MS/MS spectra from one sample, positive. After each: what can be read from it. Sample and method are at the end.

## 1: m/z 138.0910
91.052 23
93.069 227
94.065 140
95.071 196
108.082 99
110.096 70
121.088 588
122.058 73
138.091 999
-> Ion C8H12NO+, likely [M+H]+ of C8H11NO; structure open. (p = 0.72). It comes off at 714 s.
Possible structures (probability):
- 2,4,6-Trimethylpyridine 1-oxide, Cc1cc(C)[n+]([O-])c(C)c1 as [M+H]+ (0.12)
- 1-hydroxy-2,4,5-trimethylpyridin-1-ium, Cc1cc(C)[n+](O)cc1C as [M]+ (0.12)
- 1-hydroxy-2,3,6-trimethylpyridin-1-ium, Cc1ccc(C)[n+](O)c1C as [M]+ (0.09)
- 1-hydroxy-2,3,4-trimethylpyridin-1-ium, Cc1cc[n+](O)c(C)c1C as [M]+ (0.07)
- 2,3,5-trimethyl-1-oxidopyridin-1-ium, Cc1cc(C)c(C)[n+]([O-])c1 as [M+H]+ (0.04)
- not listed (0.56)

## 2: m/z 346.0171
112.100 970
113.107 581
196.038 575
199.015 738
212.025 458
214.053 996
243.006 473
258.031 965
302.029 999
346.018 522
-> Likely metal adduct ion. (p = 0.54). It comes off at 857 s.

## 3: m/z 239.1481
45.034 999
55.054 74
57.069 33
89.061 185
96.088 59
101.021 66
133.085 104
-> Assigned ions: 133.085 C6H13O3+, 55.054 C4H7+, 45.034 C2H5O+. Likely pentaethylene glycol, OCCOCCOCCOCCOCCO or a close isomer (C10H22O6, [M+H]+). Class: Organooxygen compounds. (p = 0.78). It comes off at 713 s.
Possible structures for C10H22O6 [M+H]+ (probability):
- pentaethylene glycol, OCCOCCOCCOCCOCCO (0.32)
- not listed (0.68)

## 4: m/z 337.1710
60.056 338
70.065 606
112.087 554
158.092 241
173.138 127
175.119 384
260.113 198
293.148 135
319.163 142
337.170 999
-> Main product ions: 175.119 C6H15N4O2+, 158.092 C6H12N3O2+, 112.087 C5H10N3+, 70.065 C4H8N+. Ion formula probably C12H25N4O7+. Class: Carboxylic acids and derivatives. (p = 0.52). It comes off at 833 s.
Possible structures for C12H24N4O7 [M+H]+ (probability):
- N2-Fructopyranosylarginine, N=C(N)NCCCC(NCC1(O)OCC(O)C(O)C1O)C(=O)O (0.16)
- NC(N)=NCCCC(NCC(=O)C(O)C(O)C(O)CO)C(=O)O (0.08)
- NC(N)=NCCCC(N)C(=O)OCC1OC(O)C(O)C(O)C1O (0.03)
- not listed (0.73)

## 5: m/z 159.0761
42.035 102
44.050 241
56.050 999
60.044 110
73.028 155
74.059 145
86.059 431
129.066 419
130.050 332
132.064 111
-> Fragment formulas: 129.066 C5H9N2O2+, 86.059 C4H8NO+, 56.050 C3H6N+. Ion C6H11N2O3+, likely [M+H]+ of C6H10N2O3; structure open. Class: Carboxylic acids and derivatives. (p = 0.81). It comes off at 858 s.

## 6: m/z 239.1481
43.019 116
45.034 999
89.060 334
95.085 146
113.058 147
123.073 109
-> Peaks explained: 95.085 C7H11+, 89.060 C4H9O2+, 45.034 C2H5O+, 43.019 C2H3O+. Tentatively pentaethylene glycol, OCCOCCOCCOCCOCCO or a related isomer (C10H22O6, [M+H]+). (p = 0.50). It comes off at 872 s.
Possible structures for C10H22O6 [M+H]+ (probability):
- pentaethylene glycol, OCCOCCOCCOCCOCCO (0.25)
- not listed (0.75)

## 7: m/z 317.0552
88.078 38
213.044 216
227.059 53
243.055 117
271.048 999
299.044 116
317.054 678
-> Ranked ion formulas (unconfirmed): C10H13N4O6S+ (85% of fragment height). Losses from the precursor: H2O to 299.044, C2H2O3 to 243.055. It comes off at 764 s.

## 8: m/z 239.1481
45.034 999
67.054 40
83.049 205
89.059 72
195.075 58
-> Ranked ion formulas (unconfirmed): C10H23O6+ (89% of fragment height). Top candidate: [M+H]+ of C10H22O6. Under C10H23O6+: main product ions: 89.059 C4H9O2+, 83.049 C5H7O+, 45.034 C2H5O+. It comes off at 830 s.

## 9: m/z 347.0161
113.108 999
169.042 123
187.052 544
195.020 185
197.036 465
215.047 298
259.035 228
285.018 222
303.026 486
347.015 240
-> Ranked ion formulas (unconfirmed): C9H14N2NaO7P2+ (85% of fragment height). Losses from the precursor: CO2 to 303.026. Low-mass fragments fit 113.108 C6H13N2+. It comes off at 812 s.

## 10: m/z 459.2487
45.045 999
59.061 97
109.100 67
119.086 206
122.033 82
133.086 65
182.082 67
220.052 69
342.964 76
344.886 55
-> Low-mass fragments fit 109.100 C8H13+, 59.061 C2H7N2+. It comes off at 704 s.

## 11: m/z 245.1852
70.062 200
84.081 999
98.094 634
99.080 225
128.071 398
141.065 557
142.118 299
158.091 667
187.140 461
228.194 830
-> Ion formula probably C12H25N2O3+. It comes off at 721 s.

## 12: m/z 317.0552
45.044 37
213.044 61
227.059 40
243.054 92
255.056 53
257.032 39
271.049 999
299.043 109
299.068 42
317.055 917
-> Ranked ion formulas (unconfirmed): C10H13N4O6S+ (66% of fragment height). Losses from the precursor: CH2O2 to 271.049. It comes off at 803 s.

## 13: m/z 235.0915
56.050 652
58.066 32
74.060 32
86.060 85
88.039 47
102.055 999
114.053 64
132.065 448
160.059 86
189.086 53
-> Likely Ethylenediaminetriacetic acid, O=C(O)CNCCN(CC(=O)O)CC(=O)O (C8H14N2O6, [M+H]+). Class: Carboxylic acids and derivatives. (p = 0.70). It comes off at 842 s.
Possible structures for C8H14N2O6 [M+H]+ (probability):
- Ethylenediaminetriacetic acid, O=C(O)CNCCN(CC(=O)O)CC(=O)O (0.70)
- not listed (0.30)

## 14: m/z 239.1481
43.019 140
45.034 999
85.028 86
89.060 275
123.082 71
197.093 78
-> Fragments: 89.060 C4H9O2+, 45.034 C2H5O+. Tentatively pentaethylene glycol, OCCOCCOCCOCCOCCO or a related isomer (C10H22O6, [M+H]+). (p = 0.51). It comes off at 761 s.
Possible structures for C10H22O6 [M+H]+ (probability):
- pentaethylene glycol, OCCOCCOCCOCCOCCO (0.25)
- not listed (0.75)

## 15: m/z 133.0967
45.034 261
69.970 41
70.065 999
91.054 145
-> Fragments: 70.065 C4H8N+, 45.034 C2H5O+. Ion C5H13N2O2+, likely [M+H]+ of C5H12N2O2; structure open. Class: Carboxylic acids and derivatives. (p = 0.75). It comes off at 821 s.
Possible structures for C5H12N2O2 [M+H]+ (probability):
- Ornithine, NCCCC(N)C(=O)O (0.16)
- 2-(2-aminoethylamino)propanoic acid, CC(NCCN)C(=O)O (0.14)
- 2-(1-aminoethylamino)propanoic acid, CC(N)NC(C)C(=O)O (0.09)
- not listed (0.61)

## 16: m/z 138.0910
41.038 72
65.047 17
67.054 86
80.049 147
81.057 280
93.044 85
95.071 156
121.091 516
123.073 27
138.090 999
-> Composition C8H12NO+; not identified further. This scan alone may not settle the call. It comes off at 885 s.

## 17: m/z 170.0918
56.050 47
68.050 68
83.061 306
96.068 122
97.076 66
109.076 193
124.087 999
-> Assigned ions: 124.087 C6H10N3+, 83.061 C4H7N2+. Likely 1-Methyl-L-histidine, Cn1cnc(CC(N)C(=O)O)c1 (C7H11N3O2, [M+H]+). Class: Carboxylic acids and derivatives. (p = 0.88). It comes off at 736 s.
Possible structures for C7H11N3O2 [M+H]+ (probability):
- 1-Methyl-L-histidine, Cn1cnc(CC(N)C(=O)O)c1 (0.88)
- not listed (0.12)

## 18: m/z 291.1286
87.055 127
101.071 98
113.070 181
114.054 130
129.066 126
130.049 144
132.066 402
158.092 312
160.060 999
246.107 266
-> Assigned ions: 246.107 C9H16N3O5+, 160.060 C6H10NO4+, 158.092 C6H12N3O2+, 132.066 C5H10NO3+, 130.049 C5H8NO3+, 113.070 C5H9N2O+. Tentatively NC(=O)CN(CCN(CC(=O)O)CC(=O)O)CC(N)=O or a related isomer (C10H18N4O6, [M+H]+). Class: Carboxylic acids and derivatives. (p = 0.50). It comes off at 794 s.
Possible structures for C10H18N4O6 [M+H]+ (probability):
- NC(=O)CN(CCN(CC(=O)O)CC(=O)O)CC(N)=O (0.46)
- NC(=O)CN(CCN(CC(N)=O)CC(=O)O)CC(=O)O (0.15)
- NC(=O)CN(CCN(CNC=O)CC(=O)O)COC=O (0.04)
- not listed (0.35)

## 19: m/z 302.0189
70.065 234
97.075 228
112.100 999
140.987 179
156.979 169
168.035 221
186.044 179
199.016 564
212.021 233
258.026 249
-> Low-mass fragments fit 70.065 C4H8N+. Commonly read as 70.065 (proline immonium), though other structures fit. It comes off at 741 s.

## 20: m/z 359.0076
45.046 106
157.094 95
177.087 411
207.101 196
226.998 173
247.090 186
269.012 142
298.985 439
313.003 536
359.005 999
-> Losses from the precursor: CH2O2 to 313.003, C2H4O2 to 298.985. It comes off at 834 s.

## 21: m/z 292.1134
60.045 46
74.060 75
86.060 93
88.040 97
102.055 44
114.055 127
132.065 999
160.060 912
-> [M+H]+ of C10H17N3O7; best candidate, uncertain: NC(=O)CN(CCN(CC(=O)O)CC(=O)O)CC(=O)O. Class: Carboxylic acids and derivatives. (p = 0.69). It comes off at 842 s.
Possible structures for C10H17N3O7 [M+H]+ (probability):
- NC(=O)CN(CCN(CC(=O)O)CC(=O)O)CC(=O)O (0.69)
- not listed (0.31)

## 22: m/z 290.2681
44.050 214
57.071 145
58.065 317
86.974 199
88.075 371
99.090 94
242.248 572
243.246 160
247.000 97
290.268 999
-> Fragment formulas: 242.248 C15H32NO+, 88.075 C4H10NO+. Composition C16H36NO3+; not identified further. (p = 0.92). It comes off at 884 s.
Possible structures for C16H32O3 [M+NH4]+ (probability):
- 16-hydroxypalmitic acid, O=C(O)CCCCCCCCCCCCCCCO (0.23)
- hydroxyhexadecanoate, CCCCCCCCCCCCCCC(O)C(=O)O (0.04)
- not listed (0.73)

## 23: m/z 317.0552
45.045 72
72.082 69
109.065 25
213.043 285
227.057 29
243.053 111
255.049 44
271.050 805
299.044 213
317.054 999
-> Ranked ion formulas (unconfirmed): C10H13N4O6S+ (86% of fragment height). Losses from the precursor: H2O to 299.044, CH2O2 to 271.050. It comes off at 728 s.

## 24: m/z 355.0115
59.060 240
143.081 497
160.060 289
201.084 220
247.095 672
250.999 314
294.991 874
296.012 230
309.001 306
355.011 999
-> Losses from the precursor: C2H4O2 to 294.991. Low-mass fragments fit 143.081 C6H11N2O2+, 59.060 C2H7N2+. It comes off at 811 s.

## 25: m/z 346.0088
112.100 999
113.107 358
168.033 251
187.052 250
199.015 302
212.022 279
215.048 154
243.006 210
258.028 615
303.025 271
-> Low-mass fragments fit 113.107 C6H13N2+. It comes off at 738 s.

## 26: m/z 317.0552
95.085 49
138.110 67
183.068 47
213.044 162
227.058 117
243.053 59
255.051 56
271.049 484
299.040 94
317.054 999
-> Ranked ion formulas (unconfirmed): C10H13N4O6S+ (65% of fragment height). Losses from the precursor: CH2O2 to 271.049. Low-mass fragments fit 95.085 C7H11+. It comes off at 839 s.

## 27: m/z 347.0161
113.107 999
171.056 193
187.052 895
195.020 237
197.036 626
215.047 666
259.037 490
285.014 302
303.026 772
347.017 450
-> Losses from the precursor: CO2 to 303.026. Low-mass fragments fit 113.107 C6H13N2+. It comes off at 739 s.

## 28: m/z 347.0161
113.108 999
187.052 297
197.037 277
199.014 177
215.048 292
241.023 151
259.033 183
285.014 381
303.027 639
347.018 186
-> Ranked ion formulas (unconfirmed): C9H14N2NaO7P2+ (82% of fragment height). Losses from the precursor: CO2 to 303.027. Low-mass fragments fit 113.108 C6H13N2+. It comes off at 867 s.

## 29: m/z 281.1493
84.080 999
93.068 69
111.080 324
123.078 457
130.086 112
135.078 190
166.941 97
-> Low-mass fragments fit 130.086 C6H12NO2+, 111.080 C7H11O+, 84.080 C5H10N+. Commonly read as 84.080 (lysine or pipecolate immonium), though other structures fit. It comes off at 817 s.

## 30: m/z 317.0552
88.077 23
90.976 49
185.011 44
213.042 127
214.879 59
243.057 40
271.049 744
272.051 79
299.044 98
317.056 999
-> Losses from the precursor: H2O to 299.044, CH2O2 to 271.049. It comes off at 869 s.

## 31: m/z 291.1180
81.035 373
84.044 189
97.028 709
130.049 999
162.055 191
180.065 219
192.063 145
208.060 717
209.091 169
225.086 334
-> Peaks explained: 225.086 C10H13N2O4+, 208.060 C10H10NO4+, 180.065 C9H10NO3+, 162.055 C9H8NO2+, 130.049 C5H8NO3+, 97.028 C5H5O2+. Ion C11H19N2O7+, likely [M+H]+ of C11H18N2O7; structure open. Class: Carboxylic acids and derivatives. (p = 0.73). It comes off at 775 s.
Possible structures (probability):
- Chrysopine, NC(=O)CCC1NCC2(OCC(O)C(O)C2O)OC1=O as [M+H]+ (0.25)
- NC(=O)CCC(NCC(=O)C(O)C(O)C(O)CO)C(=O)O as [M+H-H2O]+ (0.21)
- not listed (0.54)

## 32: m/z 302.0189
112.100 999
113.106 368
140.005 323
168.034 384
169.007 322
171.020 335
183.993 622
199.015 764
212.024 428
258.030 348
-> Losses from the precursor: CO2 to 258.030. It comes off at 781 s.

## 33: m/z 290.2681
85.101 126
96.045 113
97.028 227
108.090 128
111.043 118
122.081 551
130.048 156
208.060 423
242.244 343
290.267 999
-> Ion formula probably C16H36NO3+. It comes off at 767 s.

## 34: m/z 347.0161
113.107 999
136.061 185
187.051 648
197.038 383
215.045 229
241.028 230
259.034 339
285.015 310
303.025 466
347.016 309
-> Losses from the precursor: CO2 to 303.025. Low-mass fragments fit 113.107 C6H13N2+. It comes off at 778 s.

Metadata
Organism: Homo sapiens
Instrument: 6545 Q-TOF LC/MS
Study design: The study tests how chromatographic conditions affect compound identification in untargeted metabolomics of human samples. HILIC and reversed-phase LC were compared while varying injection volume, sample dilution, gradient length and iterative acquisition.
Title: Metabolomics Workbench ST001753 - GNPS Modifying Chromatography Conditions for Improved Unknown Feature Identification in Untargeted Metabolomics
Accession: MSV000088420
